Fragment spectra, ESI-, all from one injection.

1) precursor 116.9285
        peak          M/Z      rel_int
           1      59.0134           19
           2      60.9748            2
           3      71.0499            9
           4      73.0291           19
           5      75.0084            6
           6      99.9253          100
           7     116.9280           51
No confident formula. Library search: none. RT = 9.5 min Energy setting: 35.

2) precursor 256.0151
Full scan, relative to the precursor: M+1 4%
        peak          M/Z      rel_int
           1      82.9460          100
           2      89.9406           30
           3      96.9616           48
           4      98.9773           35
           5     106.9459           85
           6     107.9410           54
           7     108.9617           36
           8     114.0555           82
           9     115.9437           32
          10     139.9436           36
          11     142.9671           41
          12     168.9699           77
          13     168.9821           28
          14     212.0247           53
Likely inorganic or metal-containing ion. Confidence 0.80. RT = 9.2 min Energy setting: 35.

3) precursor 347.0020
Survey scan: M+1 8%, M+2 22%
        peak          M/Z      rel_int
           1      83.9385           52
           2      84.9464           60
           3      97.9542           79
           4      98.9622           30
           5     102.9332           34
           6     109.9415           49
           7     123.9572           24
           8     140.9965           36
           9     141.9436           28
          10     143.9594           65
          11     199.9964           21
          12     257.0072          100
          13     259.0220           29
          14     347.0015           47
Likely inorganic or metal-containing ion. Confidence 0.80. RT = 9.2 min Energy setting: 35.

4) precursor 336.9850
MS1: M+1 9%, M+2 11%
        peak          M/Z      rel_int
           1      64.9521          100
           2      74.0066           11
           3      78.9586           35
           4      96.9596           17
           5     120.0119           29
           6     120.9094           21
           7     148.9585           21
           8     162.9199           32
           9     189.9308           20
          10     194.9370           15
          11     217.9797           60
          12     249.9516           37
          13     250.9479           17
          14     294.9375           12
Likely inorganic or metal-containing ion. Confidence 0.80. RT = 9.4 min Energy setting: 35.

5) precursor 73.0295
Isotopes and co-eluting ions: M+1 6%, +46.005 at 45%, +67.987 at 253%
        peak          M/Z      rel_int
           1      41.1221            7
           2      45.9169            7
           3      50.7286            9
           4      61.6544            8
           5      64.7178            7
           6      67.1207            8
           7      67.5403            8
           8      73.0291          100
The ion is C3H5O2-. A better scan would help confirm this. RT = 9.4 min Energy setting: 35.

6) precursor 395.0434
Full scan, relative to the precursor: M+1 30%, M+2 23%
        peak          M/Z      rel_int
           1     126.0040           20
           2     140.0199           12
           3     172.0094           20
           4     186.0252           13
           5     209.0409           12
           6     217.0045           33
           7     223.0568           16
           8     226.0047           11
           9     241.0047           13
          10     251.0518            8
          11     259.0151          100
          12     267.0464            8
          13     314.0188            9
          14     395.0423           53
Candidate ion formulas, none certain: C16H10F3N4O3S- (score 0.69, explains 97%). If right, neutral C16H11F3N4O3S, [M-H]-. Under C16H10F3N4O3S-: fragments: 314.0188 C15H6F2N3OS-, 259.0151 C10H6F3N2OS-, 223.0568 C12H9F2O2-, 209.0409 C11H7F2O2-. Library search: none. RT = 9.4 min Energy setting: 35.

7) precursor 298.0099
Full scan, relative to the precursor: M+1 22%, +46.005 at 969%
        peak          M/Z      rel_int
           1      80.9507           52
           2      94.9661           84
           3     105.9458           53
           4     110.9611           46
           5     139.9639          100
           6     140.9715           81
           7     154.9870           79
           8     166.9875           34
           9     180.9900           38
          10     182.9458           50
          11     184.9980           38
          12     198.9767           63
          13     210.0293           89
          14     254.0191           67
Likely inorganic or metal-containing ion. Confidence 0.80. RT = 9.3 min Energy setting: 35.

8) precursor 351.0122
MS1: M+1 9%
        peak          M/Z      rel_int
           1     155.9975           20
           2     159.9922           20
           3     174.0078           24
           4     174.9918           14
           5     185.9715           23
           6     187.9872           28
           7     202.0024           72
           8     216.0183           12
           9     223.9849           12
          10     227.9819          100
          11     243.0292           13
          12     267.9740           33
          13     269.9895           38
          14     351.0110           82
No confident formula. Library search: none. RT = 9.4 min Energy setting: 35.

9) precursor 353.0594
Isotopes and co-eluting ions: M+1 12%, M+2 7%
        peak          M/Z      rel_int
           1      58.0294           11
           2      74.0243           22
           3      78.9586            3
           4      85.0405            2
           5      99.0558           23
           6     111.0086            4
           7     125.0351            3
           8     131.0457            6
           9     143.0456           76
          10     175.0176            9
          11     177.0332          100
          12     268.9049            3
Fragments: 177.0332 C5H9N2O3S-, 175.0176 C5H7N2O3S-, 143.0456 C5H7N2O3-, 99.0558 C4H7N2O-, 74.0243 C2H4NO2-, 58.0294 C2H4NO-. [M-H]- of C10H18N4O6S2; a weak lead is Cys-Gly disulfide, NC(CSSCC(N)C(=O)NCC(=O)O)C(=O)NCC(=O)O or something close to it. Confidence 0.68. RT = 9.4 min Energy setting: 35.
Structure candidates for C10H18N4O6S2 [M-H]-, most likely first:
Cys-Gly disulfide, NC(CSSCC(N)C(=O)NCC(=O)O)C(=O)NCC(=O)O: 68%
something else: 32%

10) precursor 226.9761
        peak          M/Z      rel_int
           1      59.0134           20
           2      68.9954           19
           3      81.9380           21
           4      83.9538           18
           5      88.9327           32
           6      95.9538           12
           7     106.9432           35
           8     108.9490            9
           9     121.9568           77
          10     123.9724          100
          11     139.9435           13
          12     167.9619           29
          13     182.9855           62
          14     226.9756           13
Likely inorganic or metal-containing ion. Confidence 0.80. RT = 9.3 min Energy setting: 35.

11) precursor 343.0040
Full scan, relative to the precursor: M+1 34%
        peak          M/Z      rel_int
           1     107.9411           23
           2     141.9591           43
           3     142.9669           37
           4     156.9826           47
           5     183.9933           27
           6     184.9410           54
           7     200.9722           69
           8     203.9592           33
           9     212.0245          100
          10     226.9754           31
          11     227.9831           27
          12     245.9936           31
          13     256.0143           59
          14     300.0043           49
Likely inorganic or metal-containing ion. Confidence 0.80. RT = 9.2 min Energy setting: 35.

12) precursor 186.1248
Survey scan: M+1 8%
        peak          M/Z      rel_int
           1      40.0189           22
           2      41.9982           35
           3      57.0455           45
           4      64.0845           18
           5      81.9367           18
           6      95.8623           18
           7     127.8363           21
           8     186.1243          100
Peaks explained: 57.0455 C2H5N2-, 41.9982 CNO-, 40.0189 C2H2N-. [M-H]- of C8H17N3O2; best candidate, uncertain: NIL, CC(=N)NCCCCC(N)C(=O)O. Confidence 0.53. RT = 9.1 min Energy setting: 35.
Structure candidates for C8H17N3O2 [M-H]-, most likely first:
NIL, CC(=N)NCCCCC(N)C(=O)O: 53%
something else: 47%

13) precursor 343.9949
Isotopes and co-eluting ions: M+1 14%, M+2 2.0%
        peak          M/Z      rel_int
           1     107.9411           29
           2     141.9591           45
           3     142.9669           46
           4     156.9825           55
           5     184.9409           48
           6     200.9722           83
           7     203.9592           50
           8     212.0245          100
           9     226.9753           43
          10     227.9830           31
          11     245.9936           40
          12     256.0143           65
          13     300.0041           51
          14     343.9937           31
Likely inorganic or metal-containing ion. Confidence 0.80. RT = 9.2 min Energy setting: 35.

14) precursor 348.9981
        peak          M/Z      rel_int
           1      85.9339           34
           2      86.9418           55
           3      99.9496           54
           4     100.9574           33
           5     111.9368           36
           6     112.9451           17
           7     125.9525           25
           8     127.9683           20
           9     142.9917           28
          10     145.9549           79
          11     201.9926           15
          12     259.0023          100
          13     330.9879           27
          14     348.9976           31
Likely inorganic or metal-containing ion. Confidence 0.80. RT = 9.1 min Energy setting: 35.

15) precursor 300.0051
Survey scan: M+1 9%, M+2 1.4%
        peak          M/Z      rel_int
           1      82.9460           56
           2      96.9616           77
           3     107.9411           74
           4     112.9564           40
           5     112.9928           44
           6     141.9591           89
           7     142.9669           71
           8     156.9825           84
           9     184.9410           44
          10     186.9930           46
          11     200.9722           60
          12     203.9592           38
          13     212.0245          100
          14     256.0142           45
Likely inorganic or metal-containing ion. Confidence 0.80. RT = 9.3 min Energy setting: 35.

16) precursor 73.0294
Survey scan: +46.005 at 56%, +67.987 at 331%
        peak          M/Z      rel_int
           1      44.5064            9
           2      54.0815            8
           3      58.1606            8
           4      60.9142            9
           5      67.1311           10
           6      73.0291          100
The ion is C3H5O2-. A better scan would help confirm this. RT = 9.1 min Energy setting: 35.

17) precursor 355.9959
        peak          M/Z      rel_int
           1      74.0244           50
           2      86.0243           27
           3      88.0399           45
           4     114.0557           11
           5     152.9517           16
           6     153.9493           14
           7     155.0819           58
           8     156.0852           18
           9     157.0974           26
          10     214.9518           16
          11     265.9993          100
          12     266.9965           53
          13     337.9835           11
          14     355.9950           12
Losses from the precursor: H2O to 337.9835. Fragments with one fitting formula: 155.0819 C7H11N2O2-, 114.0557 C5H8NO2-, 88.0399 C3H6NO2-, 86.0243 C3H4NO2-, 74.0244 C2H4NO2-. Possible markers: 74.0244 (glycinate). Candidate ion formulas, none certain: C8H11N3O9PS- (score 0.55, explains 82%); C9H11ClN3O8S- (score 0.08, explains 79%). If right, neutral C8H12N3O9PS, [M-H]-. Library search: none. RT = 9.1 min Energy setting: 35.

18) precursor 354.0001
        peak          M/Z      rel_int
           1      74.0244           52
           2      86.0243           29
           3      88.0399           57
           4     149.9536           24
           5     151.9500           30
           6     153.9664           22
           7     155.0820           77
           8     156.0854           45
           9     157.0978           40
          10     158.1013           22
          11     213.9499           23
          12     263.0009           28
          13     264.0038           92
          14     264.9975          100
Fragments with one fitting formula: 88.0399 C3H6NO2-, 86.0243 C3H4NO2-, 74.0244 C2H4NO2-. Possible markers: 74.0244 (glycinate). No confident formula. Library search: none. RT = 9.1 min Energy setting: 35.

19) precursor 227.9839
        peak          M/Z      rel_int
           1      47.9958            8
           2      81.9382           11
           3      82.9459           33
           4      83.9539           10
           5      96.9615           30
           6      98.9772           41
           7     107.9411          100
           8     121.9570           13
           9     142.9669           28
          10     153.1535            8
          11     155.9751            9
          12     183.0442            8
Likely inorganic or metal-containing ion. Confidence 0.80. RT = 9.2 min Energy setting: 35.

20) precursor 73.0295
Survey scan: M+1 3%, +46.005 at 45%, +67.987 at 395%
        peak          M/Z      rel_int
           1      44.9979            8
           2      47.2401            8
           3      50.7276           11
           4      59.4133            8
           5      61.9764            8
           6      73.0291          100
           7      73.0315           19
Losses from the precursor: C2H4 to 44.9979. The ion is C3H5O2-. A better scan would help confirm this. RT = 9.4 min Energy setting: 35.

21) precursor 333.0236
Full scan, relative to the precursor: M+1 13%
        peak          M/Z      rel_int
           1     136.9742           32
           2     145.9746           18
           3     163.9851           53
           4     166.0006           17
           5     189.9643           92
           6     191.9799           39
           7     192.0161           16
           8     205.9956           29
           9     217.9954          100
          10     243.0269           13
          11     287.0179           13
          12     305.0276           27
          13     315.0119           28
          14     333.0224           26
Losses from the precursor: H2O to 315.0119, CO to 305.0276, CH2O2 to 287.0179. No confident formula. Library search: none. RT = 9.4 min Energy setting: 35.

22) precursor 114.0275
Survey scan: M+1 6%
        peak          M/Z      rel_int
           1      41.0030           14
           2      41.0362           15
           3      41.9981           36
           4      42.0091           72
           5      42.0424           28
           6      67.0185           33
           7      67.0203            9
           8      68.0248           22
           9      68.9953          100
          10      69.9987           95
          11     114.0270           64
No confident formula. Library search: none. RT = 9.3 min Energy setting: 35.

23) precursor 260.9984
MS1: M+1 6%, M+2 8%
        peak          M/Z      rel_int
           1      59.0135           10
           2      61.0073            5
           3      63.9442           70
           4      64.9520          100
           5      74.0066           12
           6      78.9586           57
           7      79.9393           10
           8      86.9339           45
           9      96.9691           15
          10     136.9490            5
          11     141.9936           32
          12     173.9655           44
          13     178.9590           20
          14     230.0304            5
Likely Cystine, NC(CSSCC(N)C(=O)O)C(=O)O (C6H12N2O4S2, [M+Na-2H]-). This ion alone may not settle the call. Confidence 0.89. RT = 9.4 min Energy setting: 35.

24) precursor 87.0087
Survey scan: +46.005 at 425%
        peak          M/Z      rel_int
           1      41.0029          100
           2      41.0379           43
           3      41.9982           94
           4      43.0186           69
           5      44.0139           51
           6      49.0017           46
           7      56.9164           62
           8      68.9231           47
Losses from the precursor: CO2 to 43.0186, CH2O2 to 41.0029. The ion is C3H3O3-. May be an in-source fragment. Much of the strong signal is not assigned to this ion. RT = 9.2 min Energy setting: 35.

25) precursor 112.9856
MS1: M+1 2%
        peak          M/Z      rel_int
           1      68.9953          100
Losses from the precursor: CO2 to 68.9953. Likely Trifluoroacetic acid, O=C(O)C(F)(F)F (C2HF3O2, [M-H]-). A better scan would help confirm this. Confidence 0.72. RT = 9.4 min Energy setting: 35.
Structure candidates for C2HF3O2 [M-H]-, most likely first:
Trifluoroacetic acid, O=C(O)C(F)(F)F: 72%
something else: 28%

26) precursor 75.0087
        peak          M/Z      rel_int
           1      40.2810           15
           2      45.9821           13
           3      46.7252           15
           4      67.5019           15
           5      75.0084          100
The ion is C2H3O3-. A better scan would help confirm this. RT = 9.1 min Energy setting: 35.

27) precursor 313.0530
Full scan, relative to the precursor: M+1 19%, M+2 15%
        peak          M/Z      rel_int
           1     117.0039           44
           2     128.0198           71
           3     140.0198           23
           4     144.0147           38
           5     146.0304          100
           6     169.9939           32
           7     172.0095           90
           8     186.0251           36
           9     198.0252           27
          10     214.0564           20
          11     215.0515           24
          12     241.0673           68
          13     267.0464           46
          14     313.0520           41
Losses from the precursor: CH2O2 to 267.0464. No confident formula. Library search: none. RT = 9.3 min Energy setting: 35.

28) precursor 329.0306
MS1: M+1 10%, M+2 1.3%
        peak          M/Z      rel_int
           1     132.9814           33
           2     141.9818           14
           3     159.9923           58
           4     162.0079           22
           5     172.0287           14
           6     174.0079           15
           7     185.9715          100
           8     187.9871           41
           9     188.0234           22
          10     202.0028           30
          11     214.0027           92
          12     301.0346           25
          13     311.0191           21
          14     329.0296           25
Losses from the precursor: H2O to 311.0191, CO to 301.0346. Best ion formula, uncertain: C16H9O8-. This spectrum alone may not be enough to confirm it. Much of the strong signal is not assigned to this ion. RT = 9.4 min Energy setting: 35.

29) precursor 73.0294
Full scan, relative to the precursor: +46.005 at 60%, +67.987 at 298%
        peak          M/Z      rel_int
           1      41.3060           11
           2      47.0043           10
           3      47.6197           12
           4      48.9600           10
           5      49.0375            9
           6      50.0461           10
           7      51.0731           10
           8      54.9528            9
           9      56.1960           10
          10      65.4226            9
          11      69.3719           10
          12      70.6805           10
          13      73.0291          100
The ion is C3H5O2-. A better scan would help confirm this. RT = 9.3 min Energy setting: 35.

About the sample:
Sample origin: Homo sapiens
Acquired on: Thermo Orbitrap Fusion Lumos Tribrid
Method: HILIC negative
Clinical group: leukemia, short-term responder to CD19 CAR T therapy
Treatment: CD19 CAR T cell therapy
Time: day 28 after CAR T infusion
Material: bone marrow serum
Sample: outcome: Short term responders
Title: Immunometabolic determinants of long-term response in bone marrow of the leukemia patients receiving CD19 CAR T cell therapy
